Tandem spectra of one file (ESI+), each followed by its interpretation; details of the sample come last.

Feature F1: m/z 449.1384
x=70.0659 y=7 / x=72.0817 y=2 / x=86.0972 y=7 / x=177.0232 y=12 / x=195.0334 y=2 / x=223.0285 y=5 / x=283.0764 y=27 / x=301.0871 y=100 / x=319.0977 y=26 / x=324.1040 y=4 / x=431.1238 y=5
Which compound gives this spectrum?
By mass alone: 86.0972 C5H12N+, 70.0659 C4H8N+. It comes off at 526 s.

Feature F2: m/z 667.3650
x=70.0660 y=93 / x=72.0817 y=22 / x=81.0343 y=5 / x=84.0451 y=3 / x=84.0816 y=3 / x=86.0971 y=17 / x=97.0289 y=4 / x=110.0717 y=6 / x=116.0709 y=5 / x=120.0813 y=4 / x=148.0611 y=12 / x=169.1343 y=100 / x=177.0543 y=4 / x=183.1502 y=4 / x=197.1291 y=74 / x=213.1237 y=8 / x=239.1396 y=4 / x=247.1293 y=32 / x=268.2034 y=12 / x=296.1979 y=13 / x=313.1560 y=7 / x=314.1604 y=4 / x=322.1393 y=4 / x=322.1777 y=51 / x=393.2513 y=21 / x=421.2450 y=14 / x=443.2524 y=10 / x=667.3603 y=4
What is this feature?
By mass alone: 169.1343 C9H17N2O+, 148.0611 C5H10NO4+, 110.0717 C5H8N3+, 86.0971 C5H12N+, 81.0343 C5H5O+, 70.0660 C4H8N+. Commonly read as 86.0971 (leucine or isoleucine immonium), 70.0660 (proline immonium), though other structures fit. It comes off at 526 s.

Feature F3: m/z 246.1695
x=70.0659 y=100 <C4H8N+> / x=71.0693 y=37 / x=98.0607 y=12 <C5H8NO+> / x=99.0641 y=6 / x=120.0813 y=59 <C8H10N+> / x=121.0848 y=68 / x=154.0743 y=6 / x=155.0778 y=5 / x=173.1160 y=3 / x=218.1377 y=22
What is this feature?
Ion formula probably C12H24NO4+. It comes off at 526 s.

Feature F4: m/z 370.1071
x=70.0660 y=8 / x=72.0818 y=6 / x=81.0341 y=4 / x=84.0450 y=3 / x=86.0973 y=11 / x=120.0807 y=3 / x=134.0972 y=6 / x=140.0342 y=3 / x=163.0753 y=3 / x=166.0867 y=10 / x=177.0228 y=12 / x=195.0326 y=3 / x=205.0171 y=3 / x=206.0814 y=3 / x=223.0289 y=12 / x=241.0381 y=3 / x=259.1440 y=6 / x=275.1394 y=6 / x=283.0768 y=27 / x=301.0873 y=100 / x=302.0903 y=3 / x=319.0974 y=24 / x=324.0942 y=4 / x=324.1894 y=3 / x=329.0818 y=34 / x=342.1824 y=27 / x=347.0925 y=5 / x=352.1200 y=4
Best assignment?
Ranked ion formulas (unconfirmed): C23H16NO4+, score 0.64. Under C23H16NO4+: fragments: 329.0818 C21H13O4+, 301.0873 C20H13O3+, 283.0768 C20H11O2+, 81.0341 C5H5O+. It comes off at 526 s.

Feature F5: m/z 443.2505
x=70.0659 y=45 <C4H8N+> / x=72.0817 y=100 <C4H10N+> / x=81.0343 y=12 <C5H5O+> / x=86.0972 y=59 <C5H12N+> / x=110.0719 y=8 <C5H8N3+> / x=116.0712 y=11 <C5H10NO2+> / x=120.0814 y=9 <C8H10N+> / x=126.0561 y=7 <C6H8NO2+> / x=148.0611 y=8 <C5H10NO4+> / x=169.1340 y=26 <C9H17N2O+> / x=177.0551 y=14 <C10H9O3+> / x=178.0592 y=14 / x=185.1663 y=19 <C10H21N2O+> / x=186.0764 y=7 <C8H12NO4+> / x=197.1289 y=42 <C10H17N2O2+> / x=211.1092 y=10 <C10H15N2O3+> / x=213.1600 y=17 <C11H21N2O2+> / x=215.1195 y=14 <C13H15N2O+> / x=227.0828 y=20 <C13H11N2O2+> / x=231.1709 y=7 <C11H23N2O3+> / x=234.0771 y=6 <C12H12NO4+> / x=247.1298 y=10 <C10H19N2O5+> / x=251.1392 y=7 <C13H19N2O3+> / x=266.0898 y=7 / x=267.0921 y=6 / x=282.1255 y=37 <C18H18O3+•> / x=359.1877 y=11 / x=425.1800 y=10
Best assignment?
Ion formula probably C20H35N4O7+. It comes off at 526 s.

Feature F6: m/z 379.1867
x=69.0707 y=9 <C5H9+> / x=70.0660 y=28 <C4H8N+> / x=72.0816 y=12 <C4H10N+> / x=81.0345 y=27 <C5H5O+> / x=83.0501 y=16 <C5H7O+> / x=84.0817 y=10 <C5H10N+> / x=86.0972 y=25 <C5H12N+> / x=106.0504 y=11 <C3H8NO3+> / x=110.0719 y=10 / x=111.0448 y=86 <C6H7O2+> / x=112.0765 y=11 <C6H10NO+> / x=116.0715 y=14 <C5H10NO2+> / x=120.0815 y=13 <C8H10N+> / x=164.0705 y=10 <C9H10NO2+> / x=178.0868 y=100 <C10H12NO2+> / x=192.0666 y=14 <C10H10NO3+> / x=197.0607 y=22 <C13H9O2+> / x=220.1347 y=14 <C13H18NO2+> / x=227.0821 y=12 / x=228.1043 y=10 / x=229.1002 y=13 / x=252.1602 y=42 <C14H22NO3+> / x=269.1866 y=54 / x=333.1032 y=12 / x=334.1190 y=14 / x=351.1178 y=14 / x=361.2152 y=17 / x=362.1417 y=11
What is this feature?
Ion formula probably C19H27N2O6+. It comes off at 526 s.

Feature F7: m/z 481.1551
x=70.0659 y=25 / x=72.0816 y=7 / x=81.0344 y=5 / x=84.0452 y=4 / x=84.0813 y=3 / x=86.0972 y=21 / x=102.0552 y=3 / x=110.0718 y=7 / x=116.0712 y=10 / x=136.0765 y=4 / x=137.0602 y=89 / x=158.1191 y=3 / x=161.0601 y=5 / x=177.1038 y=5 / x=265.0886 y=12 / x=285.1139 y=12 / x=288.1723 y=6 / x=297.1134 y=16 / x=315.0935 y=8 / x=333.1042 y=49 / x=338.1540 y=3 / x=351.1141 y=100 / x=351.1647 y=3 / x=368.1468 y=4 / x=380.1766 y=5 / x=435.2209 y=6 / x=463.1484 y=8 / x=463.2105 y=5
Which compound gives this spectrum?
Ranked ion formulas (unconfirmed): C19H22N8NaO6+, score 0.09. By mass alone: 116.0712 C5H10NO2+, 110.0718 C5H8N3+, 86.0972 C5H12N+, 72.0816 C4H10N+, 70.0659 C4H8N+. Commonly read as 86.0972 (leucine or isoleucine immonium), 70.0659 (proline immonium), though other structures fit. It comes off at 526 s.

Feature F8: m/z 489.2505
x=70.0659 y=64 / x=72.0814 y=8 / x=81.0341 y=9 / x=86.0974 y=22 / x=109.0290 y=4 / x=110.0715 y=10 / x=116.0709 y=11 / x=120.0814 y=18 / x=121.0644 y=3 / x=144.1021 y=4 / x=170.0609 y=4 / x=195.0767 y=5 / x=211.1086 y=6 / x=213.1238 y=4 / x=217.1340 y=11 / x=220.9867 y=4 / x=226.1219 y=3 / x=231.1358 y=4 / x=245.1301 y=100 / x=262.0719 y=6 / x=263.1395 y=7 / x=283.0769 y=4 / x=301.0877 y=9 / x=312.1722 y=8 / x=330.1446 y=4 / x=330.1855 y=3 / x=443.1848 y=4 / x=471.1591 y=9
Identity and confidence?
Possibly a dimer of the ion at 245.1301. By mass alone: 120.0814 C8H10N+, 116.0709 C5H10NO2+, 110.0715 C5H8N3+, 86.0974 C5H12N+, 81.0341 C5H5O+, 72.0814 C4H10N+, 70.0659 C4H8N+. Commonly read as 120.0814 (phenylalanine immonium), 86.0974 (leucine or isoleucine immonium), 70.0659 (proline immonium), though other structures fit. It comes off at 526 s.

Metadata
Source given for the study: cereal vinegar sediment (food)
Acquired on: Q Exactive HF-X
This injection: material: cereal vinegar sediment; method: positive mode, HSS T3, Q Exactive HF-X; extract: 80% methanol
Dataset: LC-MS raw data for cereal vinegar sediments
Tags: cereal vinegar sediment, LC-MS
